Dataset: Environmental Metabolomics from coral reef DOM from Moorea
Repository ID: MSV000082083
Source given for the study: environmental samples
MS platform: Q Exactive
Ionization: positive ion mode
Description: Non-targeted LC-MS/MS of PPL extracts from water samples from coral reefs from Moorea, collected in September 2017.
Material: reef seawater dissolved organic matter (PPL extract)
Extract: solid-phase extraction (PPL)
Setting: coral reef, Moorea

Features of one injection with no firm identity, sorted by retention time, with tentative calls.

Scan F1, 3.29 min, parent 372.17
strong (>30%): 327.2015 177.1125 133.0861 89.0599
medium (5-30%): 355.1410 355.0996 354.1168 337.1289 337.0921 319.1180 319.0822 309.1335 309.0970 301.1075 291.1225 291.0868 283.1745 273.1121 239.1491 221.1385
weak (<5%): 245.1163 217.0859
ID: Reads as metal adduct ion. A better scan would help confirm this. (p = 0.78)

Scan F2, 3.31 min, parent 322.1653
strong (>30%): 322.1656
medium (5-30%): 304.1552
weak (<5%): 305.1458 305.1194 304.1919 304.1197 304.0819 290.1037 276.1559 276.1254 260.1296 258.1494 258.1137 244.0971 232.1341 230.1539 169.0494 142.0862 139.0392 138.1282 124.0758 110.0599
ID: By mass alone: 142.0862 C7H12NO2+, 139.0392 C7H7O3+, 138.1282 C9H16N+, 124.0758 C7H10NO+, 110.0599 C6H8NO+. No formula scored well. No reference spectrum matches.

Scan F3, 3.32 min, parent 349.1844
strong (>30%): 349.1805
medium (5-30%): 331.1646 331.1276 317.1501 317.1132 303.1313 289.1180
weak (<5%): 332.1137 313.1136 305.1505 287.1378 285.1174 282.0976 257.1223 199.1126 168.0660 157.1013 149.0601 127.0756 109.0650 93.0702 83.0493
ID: By mass alone: 168.0660 C8H10NO3+, 157.1013 C12H13+, 127.0756 C7H11O2+, 109.0650 C7H9O+, 93.0702 C7H9+, 83.0493 C5H7O+. No formula scored well. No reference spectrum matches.

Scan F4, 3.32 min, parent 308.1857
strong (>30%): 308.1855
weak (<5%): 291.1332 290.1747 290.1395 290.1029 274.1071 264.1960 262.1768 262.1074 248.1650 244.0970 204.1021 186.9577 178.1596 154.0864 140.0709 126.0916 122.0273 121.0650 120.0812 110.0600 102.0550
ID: By mass alone: 154.0864 C8H12NO2+, 140.0709 C7H10NO2+, 126.0916 C7H12NO+, 121.0650 C8H9O+, 120.0812 C8H10N+, 110.0600 C6H8NO+, 102.0550 C4H8NO2+. No formula scored well. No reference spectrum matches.

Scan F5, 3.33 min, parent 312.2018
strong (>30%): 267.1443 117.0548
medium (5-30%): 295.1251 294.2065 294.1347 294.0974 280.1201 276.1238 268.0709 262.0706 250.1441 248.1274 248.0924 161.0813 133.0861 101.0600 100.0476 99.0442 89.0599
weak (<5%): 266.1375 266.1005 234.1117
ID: By mass alone: 133.0861 C6H13O3+, 101.0600 C5H9O2+, 99.0442 C5H7O2+, 89.0599 C4H9O2+. No formula scored well. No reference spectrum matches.

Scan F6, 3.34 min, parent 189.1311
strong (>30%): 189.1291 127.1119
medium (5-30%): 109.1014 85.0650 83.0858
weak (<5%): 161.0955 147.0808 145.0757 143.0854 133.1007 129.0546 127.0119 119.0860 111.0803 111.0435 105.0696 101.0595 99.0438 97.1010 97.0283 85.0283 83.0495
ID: By mass alone: 127.1119 C8H15O+, 85.0650 C5H9O+, 83.0858 C6H11+. No formula scored well. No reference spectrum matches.

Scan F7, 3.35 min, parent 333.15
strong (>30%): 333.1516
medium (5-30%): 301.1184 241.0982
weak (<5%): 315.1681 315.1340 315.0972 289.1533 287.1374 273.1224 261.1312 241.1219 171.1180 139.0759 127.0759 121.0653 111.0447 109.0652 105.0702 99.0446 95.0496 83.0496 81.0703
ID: By mass alone: 139.0759 C8H11O2+, 127.0759 C7H11O2+, 121.0653 C8H9O+, 111.0447 C6H7O2+, 109.0652 C7H9O+, 105.0702 C8H9+, 99.0446 C5H7O2+, 95.0496 C6H7O+, 83.0496 C5H7O+, 81.0703 C6H9+. No formula scored well. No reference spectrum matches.

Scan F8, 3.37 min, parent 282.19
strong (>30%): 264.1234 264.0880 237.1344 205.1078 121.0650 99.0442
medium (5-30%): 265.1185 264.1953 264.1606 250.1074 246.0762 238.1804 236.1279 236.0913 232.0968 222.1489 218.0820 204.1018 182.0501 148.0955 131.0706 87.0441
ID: By mass alone: 121.0650 C8H9O+. No formula scored well. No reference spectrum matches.

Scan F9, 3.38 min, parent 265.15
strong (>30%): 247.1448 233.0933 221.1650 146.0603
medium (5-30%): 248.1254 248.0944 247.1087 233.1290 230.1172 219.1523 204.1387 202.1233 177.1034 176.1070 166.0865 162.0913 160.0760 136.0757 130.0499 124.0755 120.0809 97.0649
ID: By mass alone: 130.0499 C5H8NO3+, 120.0809 C8H10N+. No formula scored well. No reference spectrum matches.

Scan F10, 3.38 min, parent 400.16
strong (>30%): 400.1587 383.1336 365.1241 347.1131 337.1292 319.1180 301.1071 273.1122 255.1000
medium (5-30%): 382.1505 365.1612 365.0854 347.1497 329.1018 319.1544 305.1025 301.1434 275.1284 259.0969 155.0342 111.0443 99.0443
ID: By mass alone: 155.0342 C7H7O4+, 111.0443 C6H7O2+, 99.0443 C5H7O2+. No formula scored well. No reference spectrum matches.

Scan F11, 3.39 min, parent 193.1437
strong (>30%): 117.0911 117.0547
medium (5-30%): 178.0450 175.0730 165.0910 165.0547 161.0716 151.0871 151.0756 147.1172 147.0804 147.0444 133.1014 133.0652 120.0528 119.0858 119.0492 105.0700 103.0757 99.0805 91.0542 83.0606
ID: By mass alone: 117.0911 C6H13O2+, 103.0757 C5H11O2+, 83.0606 C4H7N2+. No formula scored well. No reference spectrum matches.

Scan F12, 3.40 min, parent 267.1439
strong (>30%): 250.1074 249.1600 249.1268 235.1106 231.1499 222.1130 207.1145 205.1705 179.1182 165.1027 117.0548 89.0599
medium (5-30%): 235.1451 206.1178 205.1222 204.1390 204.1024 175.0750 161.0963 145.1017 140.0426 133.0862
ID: By mass alone: 165.1027 C9H13N2O+, 133.0862 C6H13O3+, 117.0548 C5H9O3+, 89.0599 C4H9O2+. No formula scored well. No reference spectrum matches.

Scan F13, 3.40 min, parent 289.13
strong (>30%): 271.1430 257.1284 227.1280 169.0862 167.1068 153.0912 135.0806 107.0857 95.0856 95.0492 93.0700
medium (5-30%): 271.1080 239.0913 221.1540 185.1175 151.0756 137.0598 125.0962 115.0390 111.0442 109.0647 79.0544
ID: By mass alone: 169.0862 C9H13O3+, 153.0912 C9H13O2+, 151.0756 C9H11O2+, 135.0806 C9H11O+, 125.0962 C8H13O+, 115.0390 C5H7O3+, 111.0442 C6H7O2+, 109.0647 C7H9O+, 107.0857 C8H11+, 95.0856 C7H11+, 95.0492 C6H7O+, 93.0700 C7H9+, 79.0544 C6H7+. No formula scored well. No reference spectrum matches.

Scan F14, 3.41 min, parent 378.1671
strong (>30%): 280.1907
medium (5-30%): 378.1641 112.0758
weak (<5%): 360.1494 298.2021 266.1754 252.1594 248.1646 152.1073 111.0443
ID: By mass alone: 112.0758 C6H10NO+. No formula scored well. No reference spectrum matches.

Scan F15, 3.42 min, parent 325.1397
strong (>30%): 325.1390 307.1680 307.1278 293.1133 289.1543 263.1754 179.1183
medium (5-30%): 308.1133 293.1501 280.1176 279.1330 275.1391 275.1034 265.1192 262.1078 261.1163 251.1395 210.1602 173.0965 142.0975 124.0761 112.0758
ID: By mass alone: 142.0975 C6H12N3O+, 124.0761 C7H10NO+, 112.0758 C6H10NO+. No formula scored well. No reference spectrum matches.

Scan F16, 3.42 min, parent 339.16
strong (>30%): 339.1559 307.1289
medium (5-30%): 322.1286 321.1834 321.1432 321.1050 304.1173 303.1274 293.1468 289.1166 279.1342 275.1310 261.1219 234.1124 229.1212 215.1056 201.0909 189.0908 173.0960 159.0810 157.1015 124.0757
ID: Probably not a sample metabolite as such: calcium adduct ion, CaC15H27N2O4+. (p = 0.55)

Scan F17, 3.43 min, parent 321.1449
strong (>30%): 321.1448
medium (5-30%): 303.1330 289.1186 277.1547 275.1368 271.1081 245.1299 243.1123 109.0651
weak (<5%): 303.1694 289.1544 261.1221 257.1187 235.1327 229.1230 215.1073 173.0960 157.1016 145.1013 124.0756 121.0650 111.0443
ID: By mass alone: 157.1016 C12H13+, 145.1013 C11H13+, 124.0756 C7H10NO+, 121.0650 C8H9O+, 111.0443 C6H7O2+, 109.0651 C7H9O+. No formula scored well. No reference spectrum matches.

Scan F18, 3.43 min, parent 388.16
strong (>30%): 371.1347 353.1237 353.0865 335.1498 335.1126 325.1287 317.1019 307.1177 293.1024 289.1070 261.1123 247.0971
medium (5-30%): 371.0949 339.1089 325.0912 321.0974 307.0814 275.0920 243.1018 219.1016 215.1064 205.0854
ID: No formula scored well. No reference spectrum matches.

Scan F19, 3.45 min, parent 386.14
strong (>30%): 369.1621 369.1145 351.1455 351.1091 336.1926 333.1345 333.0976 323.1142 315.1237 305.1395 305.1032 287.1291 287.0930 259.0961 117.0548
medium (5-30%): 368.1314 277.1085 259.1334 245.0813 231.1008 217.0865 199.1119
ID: By mass alone: 117.0548 C5H9O3+. No formula scored well. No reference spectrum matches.

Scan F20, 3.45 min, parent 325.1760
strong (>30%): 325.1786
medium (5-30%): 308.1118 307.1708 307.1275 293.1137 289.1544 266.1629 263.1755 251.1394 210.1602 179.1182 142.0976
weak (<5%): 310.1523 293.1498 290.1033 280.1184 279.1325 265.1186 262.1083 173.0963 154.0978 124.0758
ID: By mass alone: 154.0978 C7H12N3O+, 142.0976 C6H12N3O+, 124.0758 C7H10NO+. No formula scored well. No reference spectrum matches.

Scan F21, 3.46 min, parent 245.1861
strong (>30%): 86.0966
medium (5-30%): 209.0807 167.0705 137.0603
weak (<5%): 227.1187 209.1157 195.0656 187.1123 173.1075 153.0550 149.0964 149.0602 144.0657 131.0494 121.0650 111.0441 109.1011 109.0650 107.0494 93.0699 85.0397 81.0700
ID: By mass alone: 86.0966 C5H12N+. No formula scored well. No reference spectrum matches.

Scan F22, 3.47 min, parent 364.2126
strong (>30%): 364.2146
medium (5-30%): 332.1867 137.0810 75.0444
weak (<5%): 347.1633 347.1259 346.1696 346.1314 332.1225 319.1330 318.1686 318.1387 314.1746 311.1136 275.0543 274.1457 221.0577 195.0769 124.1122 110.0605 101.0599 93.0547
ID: By mass alone: 137.0810 C5H13O4+, 124.1122 C8H14N+, 110.0605 C6H8NO+, 101.0599 C5H9O2+, 93.0547 C3H9O3+, 75.0444 C3H7O2+. No formula scored well. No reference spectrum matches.
